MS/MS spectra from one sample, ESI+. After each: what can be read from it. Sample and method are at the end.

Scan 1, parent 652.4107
mz 70.066 abund 0.11
mz 72.081 abund 0.05
mz 81.034 abund 0.08 [C5H5O+]
mz 81.070 abund 0.04 [C6H9+]
mz 86.097 abund 0.07
mz 87.044 abund 0.20 [C4H7O2+]
mz 89.060 abund 1.00 [C4H9O2+]
mz 116.071 abund 0.06
mz 120.081 abund 0.05
mz 133.086 abund 0.53 [C6H13O3+]
mz 136.076 abund 0.04
mz 157.986 abund 0.04
mz 177.112 abund 0.08 [C8H17O4+]
mz 205.087 abund 0.04 [C12H13O3+]
mz 219.192 abund 0.04
mz 231.808 abund 0.05
mz 258.925 abund 0.05
mz 327.201 abund 0.04 [C14H31O8+]
mz 329.147 abund 0.06
mz 393.190 abund 0.04
mz 499.204 abund 0.04
mz 577.483 abund 0.05
Result: Likely HO-PEG14-OH, OCCOCCOCCOCCOCCOCCOCCOCCOCCOCCOCCOCCOCCOCCO (C28H58O15, [M+NH4]+). Likely class: Organooxygen compounds. Elutes at 173 s.
Ranked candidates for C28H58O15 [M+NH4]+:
HO-PEG14-OH, OCCOCCOCCOCCOCCOCCOCCOCCOCCOCCOCCOCCOCCOCCO: 0.80
something else: 0.20

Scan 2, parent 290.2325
mz 71.049 abund 0.04
mz 85.065 abund 0.05 [C5H9O+]
mz 99.044 abund 0.04 [C5H7O2+ loss of C10H25NO2]
mz 109.101 abund 0.42 [C8H13+ loss of C7H19NO4]
mz 110.105 abund 0.04
mz 121.101 abund 0.03
mz 123.081 abund 0.09 [C8H11O+ loss of C7H21NO3]
mz 126.092 abund 0.03
mz 127.076 abund 0.03
mz 127.112 abund 0.51 [C8H15O+ loss of C7H17NO3]
mz 128.115 abund 0.05
mz 133.101 abund 0.05 [C10H13+ loss of C5H19NO4]
mz 149.133 abund 0.05 [C11H17+ loss of C4H15NO4]
mz 151.112 abund 0.10 [C10H15O+ loss of C5H17NO3]
mz 166.050 abund 0.05
mz 167.143 abund 0.04
mz 173.133 abund 0.05 [C13H17+ loss of C2H15NO4]
mz 191.143 abund 0.10 [C13H19O+ loss of C2H13NO3]
mz 209.154 abund 0.45 [C13H21O2+ loss of C2H11NO2]
mz 210.157 abund 0.07
mz 227.164 abund 1.00 [C13H23O3+ loss of C2H9NO]
mz 228.168 abund 0.17
Result: Ion C15H32NO4+, likely [M+NH4]+ of C15H28O4; structure open. Elutes at 171 s.

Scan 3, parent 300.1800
mz 55.055 abund 0.17 [C4H7+]
mz 83.086 abund 0.13 [C6H11+]
mz 86.024 abund 0.12 [C3H4NO2+]
mz 99.044 abund 0.26 [C5H7O2+]
mz 101.060 abund 0.19 [C5H9O2+ loss of C10H17NO3]
mz 121.101 abund 0.11 [C9H13+ loss of C6H13NO5]
mz 123.081 abund 0.13 [C8H11O+ loss of C7H15NO4]
mz 124.076 abund 0.33 [C7H10NO+ loss of C8H16O4]
mz 126.092 abund 0.23 [C7H12NO+ loss of C8H14O4]
mz 127.022 abund 0.14
mz 127.076 abund 0.21 [C7H11O2+ loss of C8H15NO3]
mz 132.029 abund 0.89 [C4H6NO4+ loss of C11H20O]
mz 149.096 abund 0.13 [C10H13O+ loss of C5H13NO4]
mz 167.107 abund 0.26 [C10H15O2+ loss of C5H11NO3]
mz 180.102 abund 1.00 [C10H14NO2+ loss of C5H12O3]
mz 188.092 abund 0.22 [C8H14NO4+ loss of C7H12O]
mz 191.107 abund 0.13 [C12H15O2+ loss of C3H11NO3]
mz 209.118 abund 0.57 [C12H17O3+ loss of C3H9NO2]
mz 249.149 abund 0.28
mz 251.164 abund 0.13
mz 267.159 abund 0.71
mz 268.162 abund 0.13
Result: Best ion formula, uncertain: C15H26NO5+. Elutes at 176 s.

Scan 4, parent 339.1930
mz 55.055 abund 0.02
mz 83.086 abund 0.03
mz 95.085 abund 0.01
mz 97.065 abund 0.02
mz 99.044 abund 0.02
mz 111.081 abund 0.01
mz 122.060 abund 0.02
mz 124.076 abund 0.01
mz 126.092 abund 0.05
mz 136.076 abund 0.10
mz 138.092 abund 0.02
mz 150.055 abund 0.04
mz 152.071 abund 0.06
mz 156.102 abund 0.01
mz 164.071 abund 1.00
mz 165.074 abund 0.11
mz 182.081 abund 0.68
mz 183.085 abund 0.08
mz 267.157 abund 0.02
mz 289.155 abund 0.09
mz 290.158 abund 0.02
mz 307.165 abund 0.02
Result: Low-mass fragments fit 152.071 C8H10NO2+, 136.076 C8H10NO+, 126.092 C7H12NO+. Formula: undetermined. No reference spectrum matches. Elutes at 184 s.

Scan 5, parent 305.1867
mz 55.054 abund 0.02
mz 83.086 abund 0.03
mz 95.086 abund 0.04
mz 97.065 abund 0.02
mz 99.080 abund 0.02
mz 108.081 abund 0.03
mz 120.081 abund 0.03
mz 123.081 abund 0.02
mz 124.076 abund 0.04 [C7H10NO+ loss of C10H15NO2]
mz 126.092 abund 0.06 [C7H12NO+ loss of C10H13NO2]
mz 137.046 abund 0.07
mz 138.092 abund 0.10 [C8H12NO+ loss of C9H13NO2]
mz 166.086 abund 0.08 [C9H12NO2+ loss of C8H13NO]
mz 180.102 abund 1.00 [C10H14NO2+ loss of C7H11NO]
mz 181.105 abund 0.15
mz 183.138 abund 0.04
mz 243.160 abund 0.02
mz 245.128 abund 0.08 [C14H17N2O2+ loss of C3H8O]
mz 245.165 abund 0.05 [C15H21N2O+ loss of C2H4O2]
mz 287.139 abund 0.10
mz 288.143 abund 0.02
mz 305.187 abund 0.04 [C17H25N2O3+ (precursor)]
Result: Ion formula C17H25N2O3+; adduct and structure open. A better scan would help confirm this. Elutes at 184 s.

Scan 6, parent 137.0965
mz 56.965 abund 0.08
mz 67.055 abund 0.13 [C5H7+ loss of C4H6O]
mz 69.070 abund 0.04 [C5H9+ loss of C4H4O]
mz 72.937 abund 0.04
mz 79.054 abund 0.06 [C6H7+ loss of C3H6O]
mz 81.070 abund 0.24 [C6H9+ loss of C3H4O]
mz 82.065 abund 0.05
mz 83.049 abund 0.08 [C5H7O+ loss of C4H6]
mz 91.054 abund 0.32 [C7H7+ loss of C2H6O]
mz 93.070 abund 0.17 [C7H9+ loss of C2H4O]
mz 95.049 abund 0.08 [C6H7O+ loss of C3H6]
mz 95.086 abund 0.29 [C7H11+ loss of C2H2O]
mz 97.065 abund 0.07 [C6H9O+ loss of C3H4]
mz 109.065 abund 0.05 [C7H9O+ loss of C2H4]
mz 109.101 abund 0.24 [C8H13+ loss of CO]
mz 113.964 abund 0.05
mz 119.049 abund 0.06
mz 119.086 abund 0.11 [C9H11+ loss of H2O]
mz 121.065 abund 0.05 [C8H9O+ loss of CH4]
mz 122.073 abund 0.16 [C8H10O+•]
mz 128.951 abund 0.09
mz 137.096 abund 1.00 [C9H13O+ (precursor)]
Result: Ion C9H13O+, likely [M+H]+ of C9H12O; structure open. Elutes at 175 s.

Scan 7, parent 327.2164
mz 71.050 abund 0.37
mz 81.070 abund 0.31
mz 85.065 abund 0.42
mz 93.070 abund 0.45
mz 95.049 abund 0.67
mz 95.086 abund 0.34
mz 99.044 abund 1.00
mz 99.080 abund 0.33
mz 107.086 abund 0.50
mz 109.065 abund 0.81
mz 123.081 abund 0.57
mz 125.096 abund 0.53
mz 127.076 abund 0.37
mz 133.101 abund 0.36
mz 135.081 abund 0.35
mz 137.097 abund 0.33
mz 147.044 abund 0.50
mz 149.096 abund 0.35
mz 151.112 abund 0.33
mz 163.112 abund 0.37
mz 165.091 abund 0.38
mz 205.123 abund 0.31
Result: Low-mass fragments fit 163.112 C11H15O+, 151.112 C10H15O+, 149.096 C10H13O+, 137.097 C9H13O+, 135.081 C9H11O+, 133.101 C10H13+, 127.076 C7H11O2+, 125.096 C8H13O+, 123.081 C8H11O+, 109.065 C7H9O+, 107.086 C8H11+, 99.080 C6H11O+, 99.044 C5H7O2+, 95.086 C7H11+, 95.049 C6H7O+, 93.070 C7H9+, 85.065 C5H9O+, 81.070 C6H9+, 71.050 C4H7O+. Formula: undetermined. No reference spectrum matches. Elutes at 178 s.

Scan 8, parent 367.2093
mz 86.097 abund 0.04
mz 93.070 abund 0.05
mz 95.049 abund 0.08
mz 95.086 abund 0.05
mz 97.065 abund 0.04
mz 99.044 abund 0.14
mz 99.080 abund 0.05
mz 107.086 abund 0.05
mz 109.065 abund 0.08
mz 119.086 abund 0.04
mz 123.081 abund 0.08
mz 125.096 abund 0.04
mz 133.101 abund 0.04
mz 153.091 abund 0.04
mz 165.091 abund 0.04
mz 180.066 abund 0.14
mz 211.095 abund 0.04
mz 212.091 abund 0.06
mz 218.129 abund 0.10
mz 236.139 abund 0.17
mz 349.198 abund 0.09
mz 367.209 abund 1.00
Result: Neutral losses: H2O to 349.198. Low-mass fragments fit 133.101 C10H13+, 125.096 C8H13O+, 123.081 C8H11O+, 119.086 C9H11+, 109.065 C7H9O+, 107.086 C8H11+, 99.080 C6H11O+, 99.044 C5H7O2+, 97.065 C6H9O+, 95.086 C7H11+, 95.049 C6H7O+, 93.070 C7H9+, 86.097 C5H12N+. Commonly read as 86.097 (leucine or isoleucine immonium), though other structures fit. Formula: undetermined. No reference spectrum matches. Elutes at 176 s.

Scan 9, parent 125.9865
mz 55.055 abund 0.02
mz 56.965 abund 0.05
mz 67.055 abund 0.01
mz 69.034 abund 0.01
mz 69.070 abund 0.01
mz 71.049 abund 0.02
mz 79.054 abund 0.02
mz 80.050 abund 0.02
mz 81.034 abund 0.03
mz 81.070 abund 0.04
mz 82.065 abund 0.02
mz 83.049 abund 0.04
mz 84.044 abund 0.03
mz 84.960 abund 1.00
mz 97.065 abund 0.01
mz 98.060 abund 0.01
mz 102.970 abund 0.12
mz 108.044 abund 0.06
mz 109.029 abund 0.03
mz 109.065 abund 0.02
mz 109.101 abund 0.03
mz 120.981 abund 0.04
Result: Probably not a sample metabolite as such: calcium adduct ion, CaC3H4NO2+. Elutes at 180 s.

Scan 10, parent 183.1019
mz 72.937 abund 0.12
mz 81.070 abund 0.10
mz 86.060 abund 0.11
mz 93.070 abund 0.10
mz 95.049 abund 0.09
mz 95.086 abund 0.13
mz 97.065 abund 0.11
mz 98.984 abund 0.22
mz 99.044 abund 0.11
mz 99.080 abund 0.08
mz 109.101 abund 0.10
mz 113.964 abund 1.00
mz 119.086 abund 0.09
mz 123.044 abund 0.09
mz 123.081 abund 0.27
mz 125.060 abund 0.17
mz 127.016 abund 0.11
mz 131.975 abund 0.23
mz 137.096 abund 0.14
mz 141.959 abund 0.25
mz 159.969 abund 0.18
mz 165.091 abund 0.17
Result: Ion C10H15O3+, likely [M+H]+ of C10H14O3; structure open. Much of the strong signal is not assigned to this ion. Elutes at 181 s.

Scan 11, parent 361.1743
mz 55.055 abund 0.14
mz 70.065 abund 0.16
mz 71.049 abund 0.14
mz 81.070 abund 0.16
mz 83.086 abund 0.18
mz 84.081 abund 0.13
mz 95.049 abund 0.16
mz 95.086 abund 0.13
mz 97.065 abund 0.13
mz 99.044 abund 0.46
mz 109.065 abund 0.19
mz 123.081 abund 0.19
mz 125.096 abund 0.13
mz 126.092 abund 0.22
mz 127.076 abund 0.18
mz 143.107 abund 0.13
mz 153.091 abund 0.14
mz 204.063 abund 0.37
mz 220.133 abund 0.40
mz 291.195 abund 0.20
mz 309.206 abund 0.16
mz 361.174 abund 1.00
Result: Low-mass fragments fit 143.107 C8H15O2+, 127.076 C7H11O2+, 126.092 C7H12NO+, 125.096 C8H13O+, 123.081 C8H11O+, 109.065 C7H9O+, 99.044 C5H7O2+, 97.065 C6H9O+, 95.086 C7H11+, 95.049 C6H7O+, 84.081 C5H10N+, 83.086 C6H11+, 81.070 C6H9+, 71.049 C4H7O+, 70.065 C4H8N+, 55.055 C4H7+. Commonly read as 84.081 (lysine or pipecolate immonium), 70.065 (proline immonium), though other structures fit. Formula: undetermined. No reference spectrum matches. Elutes at 184 s.

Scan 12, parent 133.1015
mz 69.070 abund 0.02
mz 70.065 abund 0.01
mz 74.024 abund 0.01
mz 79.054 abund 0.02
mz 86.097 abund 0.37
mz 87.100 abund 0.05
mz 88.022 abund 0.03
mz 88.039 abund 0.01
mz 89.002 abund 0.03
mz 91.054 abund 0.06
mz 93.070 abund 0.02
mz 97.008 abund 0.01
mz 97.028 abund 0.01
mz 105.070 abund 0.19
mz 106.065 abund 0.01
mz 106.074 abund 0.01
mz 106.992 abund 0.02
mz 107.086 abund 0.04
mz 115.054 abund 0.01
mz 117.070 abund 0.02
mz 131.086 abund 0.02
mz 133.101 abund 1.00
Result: Neutral losses: C2H4 to 105.070, C3H6 to 91.054. Low-mass fragments fit 131.086 C10H11+, 107.086 C8H11+, 105.070 C8H9+, 93.070 C7H9+, 91.054 C7H7+, 79.054 C6H7+. Commonly read as 91.054 (benzyl or tropylium), though other structures fit. Formula: undetermined. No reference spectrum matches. Elutes at 175 s.

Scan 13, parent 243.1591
mz 71.049 abund 0.51 [C4H7O+ loss of C9H16O3]
mz 81.070 abund 0.75 [C6H9+ loss of C7H14O4]
mz 93.070 abund 0.34 [C7H9+ loss of C6H14O4]
mz 95.086 abund 0.61 [C7H11+ loss of C6H12O4]
mz 97.065 abund 0.55 [C6H9O+ loss of C7H14O3]
mz 99.080 abund 0.34 [C6H11O+ loss of C7H12O3]
mz 101.060 abund 0.47 [C5H9O2+ loss of C8H14O2]
mz 107.086 abund 0.36 [C8H11+ loss of C5H12O4]
mz 119.086 abund 0.37 [C9H11+ loss of C4H12O4]
mz 121.101 abund 0.43 [C9H13+ loss of C4H10O4]
mz 133.101 abund 0.48 [C10H13+ loss of C3H10O4]
mz 151.112 abund 0.36 [C10H15O+ loss of C3H8O3]
mz 167.107 abund 0.54 [C10H15O2+ loss of C3H8O2]
mz 183.102 abund 1.00 [C10H15O3+ loss of C3H8O]
mz 183.138 abund 0.35 [C11H19O2+ loss of C2H4O2]
mz 189.091 abund 0.38
mz 191.107 abund 0.37 [C12H15O2+ loss of CH8O2]
mz 198.186 abund 0.91
mz 207.138 abund 0.35 [C13H19O2+ loss of 2 H2O]
mz 209.154 abund 0.56
mz 225.112 abund 0.42
mz 227.128 abund 0.51 [C12H19O4+ loss of CH4]
Result: Ion C13H23O4+, likely [M+H]+ of C13H22O4; structure open. Elutes at 181 s.

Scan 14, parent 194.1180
mz 55.055 abund 0.17 [C4H7+ loss of C7H9NO2]
mz 69.070 abund 0.11 [C5H9+ loss of C6H7NO2]
mz 89.060 abund 0.14
mz 93.070 abund 0.12 [C7H9+ loss of C4H7NO2]
mz 97.101 abund 0.22 [C7H13+ loss of C4H3NO2]
mz 98.060 abund 0.18 [C5H8NO+ loss of C6H8O]
mz 107.086 abund 0.11 [C8H11+ loss of C3H5NO2]
mz 108.081 abund 0.09 [C7H10N+ loss of C4H6O2]
mz 109.065 abund 0.09 [C7H9O+ loss of C4H7NO]
mz 121.101 abund 0.10 [C9H13+ loss of C2H3NO2]
mz 124.112 abund 0.34 [C8H14N+ loss of C3H2O2]
mz 135.044 abund 0.09 [C8H7O2+ loss of C3H9N]
mz 135.081 abund 0.12 [C9H11O+ loss of C2H5NO]
mz 135.117 abund 0.11 [C10H15+ loss of CHNO2]
mz 138.128 abund 0.48 [C9H16N+ loss of C2O2]
mz 149.096 abund 0.11 [C10H13O+ loss of CH3NO]
mz 152.107 abund 0.20 [C9H14NO+ loss of C2H2O]
mz 166.123 abund 0.40 [C10H16NO+ loss of CO]
mz 170.973 abund 0.13
mz 177.091 abund 0.10 [C11H13O2+ loss of NH3]
mz 177.127 abund 0.09
mz 194.118 abund 1.00 [C11H16NO2+ (precursor)]
Result: Best ion formula, uncertain: C11H16NO2+. A better scan would help confirm this. Elutes at 172 s.

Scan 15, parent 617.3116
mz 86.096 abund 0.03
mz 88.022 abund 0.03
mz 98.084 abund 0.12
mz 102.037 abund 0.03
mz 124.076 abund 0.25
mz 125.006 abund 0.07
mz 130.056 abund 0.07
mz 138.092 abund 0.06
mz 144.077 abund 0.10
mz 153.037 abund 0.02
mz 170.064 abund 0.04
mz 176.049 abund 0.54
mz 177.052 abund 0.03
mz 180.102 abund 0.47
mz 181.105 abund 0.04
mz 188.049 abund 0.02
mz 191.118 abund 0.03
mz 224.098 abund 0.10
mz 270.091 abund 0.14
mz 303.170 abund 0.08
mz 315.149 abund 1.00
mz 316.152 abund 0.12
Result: Low-mass fragments fit 144.077 C5H10N3O2+, 138.092 C8H12NO+, 124.076 C7H10NO+. Formula: undetermined. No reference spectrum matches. Elutes at 184 s.

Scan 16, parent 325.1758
mz 55.055 abund 0.02
mz 83.086 abund 0.03
mz 95.049 abund 0.01
mz 99.044 abund 0.02
mz 109.065 abund 0.01
mz 123.081 abund 0.01
mz 125.096 abund 0.01
mz 126.092 abund 0.05 [C7H12NO+ loss of C9H13NO4]
mz 136.076 abund 0.12 [C8H10NO+ loss of C8H15NO4]
mz 137.046 abund 0.01
mz 137.079 abund 0.01
mz 164.071 abund 1.00 [C9H10NO2+ loss of C7H15NO3]
mz 165.074 abund 0.11
mz 182.082 abund 0.53 [C9H12NO3+ loss of C7H13NO2]
mz 183.085 abund 0.06
Result: Best ion formula, uncertain: C16H25N2O5+. Another ion of the same compound would help confirm this. Elutes at 174 s.

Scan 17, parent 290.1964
mz 71.049 abund 0.10 [C4H7O+]
mz 81.070 abund 0.12 [C6H9+]
mz 85.065 abund 0.11 [C5H9O+]
mz 93.070 abund 0.09 [C7H9+ loss of C7H19NO5]
mz 95.049 abund 0.08 [C6H7O+ loss of C8H21NO4]
mz 95.086 abund 0.10 [C7H11+ loss of C7H17NO5]
mz 99.044 abund 0.21 [C5H7O2+ loss of C9H21NO3]
mz 107.086 abund 0.13 [C8H11+ loss of C6H17NO5]
mz 109.065 abund 0.13 [C7H9O+ loss of C7H19NO4]
mz 109.101 abund 0.09 [C8H13+ loss of C6H15NO5]
mz 119.086 abund 0.09 [C9H11+ loss of C5H17NO5]
mz 121.101 abund 0.08 [C9H13+ loss of C5H15NO5]
mz 123.081 abund 0.11 [C8H11O+ loss of C6H17NO4]
mz 125.096 abund 0.12 [C8H13O+ loss of C6H15NO4]
mz 137.096 abund 0.09 [C9H13O+ loss of C5H15NO4]
mz 139.076 abund 0.09 [C8H11O2+ loss of C6H17NO3]
mz 163.112 abund 0.09 [C11H15O+ loss of C3H13NO4]
mz 166.086 abund 1.00
mz 170.118 abund 0.18 [C9H16NO2+ loss of C5H12O3]
mz 178.086 abund 0.12
mz 237.149 abund 0.08 [C14H21O3+ loss of 2 H2O + NH3]
mz 273.185 abund 0.08
Result: Ion C14H28NO5+, likely [M+NH4]+ of C14H24O5; structure open. Elutes at 185 s.

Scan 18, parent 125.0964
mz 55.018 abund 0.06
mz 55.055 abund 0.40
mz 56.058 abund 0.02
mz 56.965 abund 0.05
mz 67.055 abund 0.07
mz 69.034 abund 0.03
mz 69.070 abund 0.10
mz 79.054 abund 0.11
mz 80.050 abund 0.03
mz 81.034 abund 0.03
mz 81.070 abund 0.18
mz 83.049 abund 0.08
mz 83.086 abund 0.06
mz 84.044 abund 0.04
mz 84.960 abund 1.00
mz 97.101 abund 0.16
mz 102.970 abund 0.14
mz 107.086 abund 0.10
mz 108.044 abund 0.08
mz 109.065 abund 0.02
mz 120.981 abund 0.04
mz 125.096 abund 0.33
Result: Ion C8H13O+, likely [M+H]+ of C8H12O; structure open. Elutes at 182 s.

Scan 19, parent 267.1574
mz 81.070 abund 0.04 [C6H9+ loss of C7H15NaO4]
mz 85.065 abund 0.03 [C5H9O+ loss of C8H15NaO3]
mz 93.070 abund 0.06 [C7H9+ loss of C6H15NaO4]
mz 95.049 abund 0.04 [C6H7O+ loss of C7H17NaO3]
mz 95.085 abund 0.03 [C7H11+ loss of C6H13NaO4]
mz 97.065 abund 0.04 [C6H9O+ loss of C7H15NaO3]
mz 99.044 abund 0.08 [C5H7O2+ loss of C8H17NaO2]
mz 101.060 abund 0.04 [C5H9O2+ loss of C8H15NaO2]
mz 107.086 abund 0.06 [C8H11+ loss of C5H13NaO4]
mz 109.065 abund 0.06 [C7H9O+ loss of C6H15NaO3]
mz 111.081 abund 0.03 [C7H11O+ loss of C6H13NaO3]
mz 121.101 abund 0.05 [C9H13+ loss of C4H11NaO4]
mz 123.081 abund 0.06 [C8H11O+ loss of C5H13NaO3]
mz 145.101 abund 0.03 [C11H13+ loss of C2H11NaO4]
mz 149.096 abund 0.09 [C10H13O+ loss of C3H11NaO3]
mz 167.107 abund 0.09 [C10H15O2+ loss of C3H9NaO2]
mz 189.128 abund 0.04 [C13H17O+ loss of H7NaO3]
mz 191.107 abund 0.05
mz 209.117 abund 0.16
mz 231.138 abund 0.04
mz 249.148 abund 0.07
mz 267.157 abund 1.00 [C13H24NaO4+ (precursor)]
Result: Best ion formula, uncertain: C13H24NaO4+. A better scan would help confirm this. Elutes at 176 s.

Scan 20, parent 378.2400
mz 69.034 abund 0.23 [C4H5O+]
mz 72.081 abund 0.39 [C4H10N+]
mz 83.049 abund 0.16 [C5H7O+]
mz 85.065 abund 0.12 [C5H9O+]
mz 86.097 abund 1.00 [C5H12N+]
mz 87.044 abund 0.28 [C4H7O2+]
mz 89.060 abund 0.70
mz 95.049 abund 0.20 [C6H7O+]
mz 99.044 abund 0.28 [C5H7O2+]
mz 107.049 abund 0.21 [C7H7O+]
mz 107.086 abund 0.11 [C8H11+]
mz 109.065 abund 0.12 [C7H9O+]
mz 111.044 abund 0.11 [C6H7O2+]
mz 120.081 abund 0.49 [C8H10N+]
mz 121.065 abund 0.23 [C8H9O+]
mz 133.086 abund 0.32
mz 137.060 abund 0.12 [C8H9O2+]
mz 185.165 abund 0.60 [C10H21N2O+ loss of C10H11NO3]
mz 207.065 abund 0.14 [C11H11O4+ loss of C9H21N3]
mz 213.160 abund 0.19 [C11H21N2O2+ loss of C9H11NO2]
mz 233.164 abund 0.16 [C14H21N2O+ loss of C6H11NO3]
mz 301.070 abund 0.16
Result: Ion C20H32N3O4+, likely [M+H]+ of C20H31N3O4; structure open. A better scan would help confirm this. Elutes at 171 s.
Ranked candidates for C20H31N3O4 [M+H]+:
Val-Leu-Phe, CC(C)CC(NC(=O)C(N)C(C)C)C(=O)NC(Cc1ccccc1)C(=O)O: 0.13
Val-Ile-Phe, CCC(C)C(NC(=O)C(N)C(C)C)C(=O)NC(Cc1ccccc1)C(=O)O: 0.06
something else: 0.81

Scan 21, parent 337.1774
mz 83.086 abund 0.11 [C6H11+]
mz 94.065 abund 0.12 [C6H8N+]
mz 95.086 abund 0.11 [C7H11+]
mz 97.065 abund 0.15 [C6H9O+]
mz 99.044 abund 0.10 [C5H7O2+]
mz 124.076 abund 0.19 [C7H10NO+]
mz 126.091 abund 0.17 [C7H12NO+]
mz 136.076 abund 0.25 [C8H10NO+]
mz 138.092 abund 0.22 [C8H12NO+ loss of C9H13NO4]
mz 148.076 abund 0.49 [C9H10NO+ loss of C8H15NO4]
mz 152.071 abund 0.36 [C8H10NO2+ loss of C9H15NO3]
mz 164.071 abund 0.81 [C9H10NO2+ loss of C8H15NO3]
mz 166.086 abund 1.00 [C9H12NO2+ loss of C8H13NO3]
mz 167.090 abund 0.11
mz 180.102 abund 0.62 [C10H14NO2+ loss of C7H11NO3]
mz 182.082 abund 0.83 [C9H12NO3+ loss of C8H13NO2]
mz 194.082 abund 0.31 [C10H12NO3+ loss of C7H13NO2]
mz 231.149 abund 0.24 [C14H19N2O+ loss of C3H6O4]
mz 273.160 abund 0.29 [C16H21N2O2+ loss of CH2O2 + H2O]
mz 289.155 abund 0.30 [C16H21N2O3+ loss of CH4O2]
mz 291.170 abund 0.17 [C16H23N2O3+ loss of CH2O2]
mz 319.168 abund 0.12
Result: Best ion formula, uncertain: C17H25N2O5+. A better scan would help confirm this. Elutes at 179 s.

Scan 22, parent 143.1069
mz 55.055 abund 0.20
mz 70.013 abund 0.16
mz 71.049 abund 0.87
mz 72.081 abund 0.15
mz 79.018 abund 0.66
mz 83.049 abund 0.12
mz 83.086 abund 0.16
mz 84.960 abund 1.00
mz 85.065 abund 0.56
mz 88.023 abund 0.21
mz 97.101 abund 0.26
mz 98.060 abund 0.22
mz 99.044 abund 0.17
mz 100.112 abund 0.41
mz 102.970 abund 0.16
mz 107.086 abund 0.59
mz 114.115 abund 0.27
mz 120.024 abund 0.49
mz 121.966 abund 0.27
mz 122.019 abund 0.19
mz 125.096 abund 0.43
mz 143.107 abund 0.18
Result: Best ion formula, uncertain: C8H15O2+. Much of the strong signal is not assigned to this ion. Elutes at 172 s.

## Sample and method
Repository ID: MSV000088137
